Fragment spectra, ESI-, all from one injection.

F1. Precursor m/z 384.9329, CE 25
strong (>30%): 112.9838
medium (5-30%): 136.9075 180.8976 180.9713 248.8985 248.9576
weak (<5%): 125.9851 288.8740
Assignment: Likely inorganic or metal-containing ion. Retention 692 s.

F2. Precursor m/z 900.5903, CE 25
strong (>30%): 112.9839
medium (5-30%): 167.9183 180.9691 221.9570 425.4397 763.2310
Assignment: Tentative composition C48H87NO12P-. This ion alone may not settle the call. Some main peaks are unassigned, so the spectrum may be mixed. Retention 690 s.

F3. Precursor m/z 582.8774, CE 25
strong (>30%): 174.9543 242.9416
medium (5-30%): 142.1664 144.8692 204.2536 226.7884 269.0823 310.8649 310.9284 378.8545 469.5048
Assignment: Likely inorganic or metal-containing ion. Retention 689 s.

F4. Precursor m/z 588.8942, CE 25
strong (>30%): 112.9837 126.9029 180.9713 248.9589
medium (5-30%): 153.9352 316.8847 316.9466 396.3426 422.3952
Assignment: Likely inorganic or metal-containing ion. Retention 690 s.

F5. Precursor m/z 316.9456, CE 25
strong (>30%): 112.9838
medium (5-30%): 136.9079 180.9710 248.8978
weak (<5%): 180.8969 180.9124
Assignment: Likely inorganic or metal-containing ion. Retention 691 s.

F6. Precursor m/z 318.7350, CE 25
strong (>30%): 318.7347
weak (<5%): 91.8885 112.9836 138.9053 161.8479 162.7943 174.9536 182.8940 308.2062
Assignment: Likely inorganic or metal-containing ion. Retention 689 s.

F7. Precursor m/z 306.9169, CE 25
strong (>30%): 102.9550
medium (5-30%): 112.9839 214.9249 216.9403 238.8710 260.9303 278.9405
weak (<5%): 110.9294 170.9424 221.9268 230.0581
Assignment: Likely inorganic or metal-containing ion. Retention 690 s.

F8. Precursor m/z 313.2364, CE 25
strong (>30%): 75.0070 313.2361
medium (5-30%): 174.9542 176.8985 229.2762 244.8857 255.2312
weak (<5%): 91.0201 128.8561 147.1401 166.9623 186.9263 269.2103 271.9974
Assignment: Tentative composition C18H33O4-. Retention 689 s.

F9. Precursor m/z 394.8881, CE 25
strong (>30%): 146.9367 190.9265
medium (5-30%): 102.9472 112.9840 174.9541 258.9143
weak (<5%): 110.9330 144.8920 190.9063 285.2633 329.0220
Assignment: Likely inorganic or metal-containing ion. Retention 692 s.

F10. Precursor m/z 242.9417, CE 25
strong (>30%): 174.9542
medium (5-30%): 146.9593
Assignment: Likely inorganic or metal-containing ion. A better scan would help confirm this. Retention 692 s.

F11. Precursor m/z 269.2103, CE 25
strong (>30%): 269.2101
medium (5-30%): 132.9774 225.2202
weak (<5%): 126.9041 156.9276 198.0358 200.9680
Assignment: Precursor loses CO2 to 225.2202. Tentative composition C16H29O3-. A better scan would help confirm this. Retention 689 s.

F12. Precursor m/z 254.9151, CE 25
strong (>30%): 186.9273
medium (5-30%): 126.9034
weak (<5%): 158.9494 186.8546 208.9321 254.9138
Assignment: Likely inorganic or metal-containing ion. The spectrum may be mixed. Retention 691 s.

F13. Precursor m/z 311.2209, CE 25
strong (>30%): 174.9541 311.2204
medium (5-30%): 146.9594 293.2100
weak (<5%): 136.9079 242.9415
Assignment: Tentative composition C18H31O4-. Some main peaks are unassigned, so the spectrum may be mixed. The spectrum may be mixed. Retention 691 s.

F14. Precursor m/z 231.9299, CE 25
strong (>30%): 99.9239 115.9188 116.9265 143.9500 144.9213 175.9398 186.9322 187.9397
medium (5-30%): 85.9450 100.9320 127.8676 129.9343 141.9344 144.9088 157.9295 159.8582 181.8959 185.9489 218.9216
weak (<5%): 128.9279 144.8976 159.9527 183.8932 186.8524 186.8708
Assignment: Likely inorganic or metal-containing ion. Retention 690 s.

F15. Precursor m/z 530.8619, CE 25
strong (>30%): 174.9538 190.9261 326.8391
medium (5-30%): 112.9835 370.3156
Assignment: Likely inorganic or metal-containing ion. Retention 691 s.

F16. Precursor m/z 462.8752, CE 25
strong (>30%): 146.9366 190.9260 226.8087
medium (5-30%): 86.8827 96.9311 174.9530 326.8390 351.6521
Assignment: Likely inorganic or metal-containing ion. Retention 689 s.

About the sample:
Source: Mus musculus
MS platform: Thermo Q Exactive Plus Orbitrap
Preparation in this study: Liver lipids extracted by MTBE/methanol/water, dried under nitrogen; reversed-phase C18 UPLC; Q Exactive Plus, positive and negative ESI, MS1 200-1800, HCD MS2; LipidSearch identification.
This injection: treatment: high-fat diet; genotype: LBP overexpression knock-in (LBP KI/KI); method: negative mode, reversed phase C18; material: liver; time: 16 weeks
Dataset: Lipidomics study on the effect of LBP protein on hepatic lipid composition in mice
